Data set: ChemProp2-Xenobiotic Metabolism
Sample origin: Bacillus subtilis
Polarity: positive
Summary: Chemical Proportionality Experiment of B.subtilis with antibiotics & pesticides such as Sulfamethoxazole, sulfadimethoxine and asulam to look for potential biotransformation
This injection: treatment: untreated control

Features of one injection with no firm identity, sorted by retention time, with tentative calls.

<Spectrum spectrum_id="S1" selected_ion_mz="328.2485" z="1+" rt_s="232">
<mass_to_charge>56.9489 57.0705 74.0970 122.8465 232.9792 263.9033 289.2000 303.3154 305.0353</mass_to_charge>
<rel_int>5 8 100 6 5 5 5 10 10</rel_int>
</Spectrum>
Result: Tentatively the lipid FA 15:1 amide of serine (C18H33NO4, [M+H]+). A better scan would help confirm this.
Annotated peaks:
m/z 57.0705 C4H9+
m/z 74.0970 C4H12N+

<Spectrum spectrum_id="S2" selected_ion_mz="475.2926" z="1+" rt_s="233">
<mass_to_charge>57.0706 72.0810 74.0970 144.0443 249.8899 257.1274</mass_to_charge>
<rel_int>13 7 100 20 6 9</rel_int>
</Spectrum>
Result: Small ions: 144.0443 C9H6NO+, 74.0970 C4H12N+, 72.0810 C4H10N+.

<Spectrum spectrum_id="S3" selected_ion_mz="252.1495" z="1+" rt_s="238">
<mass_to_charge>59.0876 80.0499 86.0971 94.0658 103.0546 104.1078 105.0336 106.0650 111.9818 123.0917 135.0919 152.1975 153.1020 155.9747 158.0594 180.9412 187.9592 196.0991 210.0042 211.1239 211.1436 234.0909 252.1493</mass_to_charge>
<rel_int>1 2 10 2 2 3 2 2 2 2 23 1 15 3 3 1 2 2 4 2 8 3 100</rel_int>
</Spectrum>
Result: Ion formula C16H18N3+; adduct and structure open.

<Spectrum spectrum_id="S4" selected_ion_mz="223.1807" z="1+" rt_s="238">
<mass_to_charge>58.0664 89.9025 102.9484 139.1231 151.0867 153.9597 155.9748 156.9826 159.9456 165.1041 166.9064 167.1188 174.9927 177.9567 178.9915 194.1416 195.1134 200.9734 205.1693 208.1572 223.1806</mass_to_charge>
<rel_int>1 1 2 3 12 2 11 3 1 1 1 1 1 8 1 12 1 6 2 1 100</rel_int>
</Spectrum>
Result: Ion formula probably C13H23N2O+. This spectrum alone may not be enough to confirm it.

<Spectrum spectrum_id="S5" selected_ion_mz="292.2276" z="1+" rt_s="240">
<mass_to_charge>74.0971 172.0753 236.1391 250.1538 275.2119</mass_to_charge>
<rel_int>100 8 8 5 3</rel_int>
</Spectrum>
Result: Ion formula probably C18H30NO2+. A better scan would help confirm this.
Annotated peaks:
m/z 74.0971 C4H12N+

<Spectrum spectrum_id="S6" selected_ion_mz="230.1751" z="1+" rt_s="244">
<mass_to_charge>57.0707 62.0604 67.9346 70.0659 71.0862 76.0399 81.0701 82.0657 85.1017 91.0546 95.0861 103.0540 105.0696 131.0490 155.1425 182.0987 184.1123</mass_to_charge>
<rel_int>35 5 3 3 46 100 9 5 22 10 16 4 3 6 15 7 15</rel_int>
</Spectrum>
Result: Tentatively Gly-C10:0, CCCCCCCCCC(=O)NCC(=O)O or a related isomer (C12H23NO3, [M+H]+).
Possible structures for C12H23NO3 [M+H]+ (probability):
Gly-C10:0, CCCCCCCCCC(=O)NCC(=O)O, p=45%
not listed, p=55%
Annotated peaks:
m/z 57.0707 C4H9+ (C8H15NO3 lost)
m/z 62.0604 C2H8NO+ (C10H16O2 lost)
m/z 71.0862 C5H11+ (C7H13NO3 lost)
m/z 76.0399 C2H6NO2+ (C10H18O lost)
m/z 81.0701 C6H9+ (C6H15NO3 lost)
m/z 82.0657 C5H8N+ (C7H16O3 lost)
m/z 85.1017 C6H13+ (C6H11NO3 lost)
m/z 91.0546 C7H7+ (C5H17NO3 lost)
m/z 95.0861 C7H11+ (C5H13NO3 lost)
m/z 103.0540 C8H7+ (C4H17NO3 lost)
m/z 155.1425 C10H19O+ (C2H5NO2 lost)

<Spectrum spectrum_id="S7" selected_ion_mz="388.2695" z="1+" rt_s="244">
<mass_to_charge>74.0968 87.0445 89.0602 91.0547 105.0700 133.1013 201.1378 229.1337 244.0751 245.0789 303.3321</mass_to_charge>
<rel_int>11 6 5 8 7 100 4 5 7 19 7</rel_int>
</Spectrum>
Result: Ion formula probably C20H38NO6+.
Possible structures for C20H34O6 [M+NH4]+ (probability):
CC(C)c1ccc(COCCOCCOCCOCCOCCO)cc1 (in silico), p=13%
not listed, p=87%
Annotated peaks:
m/z 87.0445 C4H7O2+
m/z 89.0602 C4H9O2+
m/z 91.0547 C7H7+
m/z 105.0700 C8H9+
m/z 133.1013 C10H13+

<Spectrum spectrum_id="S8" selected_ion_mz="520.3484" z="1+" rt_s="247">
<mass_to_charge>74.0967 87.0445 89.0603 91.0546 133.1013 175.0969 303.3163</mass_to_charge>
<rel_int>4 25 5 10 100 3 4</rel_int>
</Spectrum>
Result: Ion formula probably C26H50NO9+.
Annotated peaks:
m/z 87.0445 C4H7O2+
m/z 89.0603 C4H9O2+
m/z 91.0546 C7H7+
m/z 133.1013 C10H13+
